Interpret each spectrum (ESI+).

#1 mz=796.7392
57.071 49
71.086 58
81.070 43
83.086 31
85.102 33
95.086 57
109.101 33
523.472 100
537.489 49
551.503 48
Ion formula C49H98NO6+; adduct and structure open. Likely class: Glycerolipids. (p = 0.99). Retention time: 1162 s.
Annotated peaks: m/z 57.071 C4H9+; m/z 71.086 C5H11+; m/z 81.070 C6H9+; m/z 83.086 C6H11+; m/z 85.102 C6H13+; m/z 95.086 C7H11+; m/z 109.101 C8H13+; m/z 537.489 C34H65O4+

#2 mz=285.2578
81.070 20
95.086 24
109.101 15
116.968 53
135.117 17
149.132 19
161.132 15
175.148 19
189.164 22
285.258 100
Ion formula C21H33+; adduct and structure open. A better scan would help confirm this. (p = 0.93). Retention time: 1147 s.
Chance of each structure: pregnanediol, CC(O)C1CCC2C3CCC4CC(O)CCC4(C)C3CCC12C as [M+H-2H2O]+, p=38%; 5alpha-pregnene-3beta-ol, C=CC1CCC2C3CCC4CC(O)CCC4(C)C3CCC12C as [M+H-H2O]+, p=3%; other, p=59%
Annotated peaks: m/z 81.070 C6H9+; m/z 95.086 C7H11+ loss of C14H22; m/z 109.101 C8H13+ loss of C13H20; m/z 135.117 C10H15+ loss of C11H18; m/z 149.132 C11H17+ loss of C10H16; m/z 161.132 C12H17+ loss of C9H16; m/z 175.148 C13H19+ loss of C8H14; m/z 189.164 C14H21+ loss of C7H12; m/z 285.258 C21H33+ (precursor)

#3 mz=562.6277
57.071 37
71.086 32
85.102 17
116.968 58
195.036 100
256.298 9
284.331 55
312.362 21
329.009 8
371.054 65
Fragments with one fitting formula: 85.102 C6H13+, 71.086 C5H11+. Retention time: 976 s.

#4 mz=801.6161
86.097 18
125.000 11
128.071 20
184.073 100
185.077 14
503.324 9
Fragments with one fitting formula: 128.071 C6H10NO2+, 86.097 C5H12N+. Retention time: 940 s.

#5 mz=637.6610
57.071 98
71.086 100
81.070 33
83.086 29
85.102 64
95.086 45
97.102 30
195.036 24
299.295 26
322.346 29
Fragments with one fitting formula: 97.102 C7H13+, 95.086 C7H11+, 85.102 C6H13+, 83.086 C6H11+, 81.070 C6H9+, 71.086 C5H11+. Retention time: 1120 s.

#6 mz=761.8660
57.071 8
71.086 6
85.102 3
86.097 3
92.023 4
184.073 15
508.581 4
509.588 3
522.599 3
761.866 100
Fragments with one fitting formula: 86.097 C5H12N+, 85.102 C6H13+. Retention time: 1134 s.

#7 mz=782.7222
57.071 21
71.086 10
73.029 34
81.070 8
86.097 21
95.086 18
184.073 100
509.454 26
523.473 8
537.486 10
Fragments with one fitting formula: 95.086 C7H11+, 86.097 C5H12N+, 81.070 C6H9+, 73.029 C3H5O2+, 71.086 C5H11+, 57.071 C4H9+. Retention time: 1269 s.

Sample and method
Source: Homo sapiens
MS platform: Q-Exactive MS
Study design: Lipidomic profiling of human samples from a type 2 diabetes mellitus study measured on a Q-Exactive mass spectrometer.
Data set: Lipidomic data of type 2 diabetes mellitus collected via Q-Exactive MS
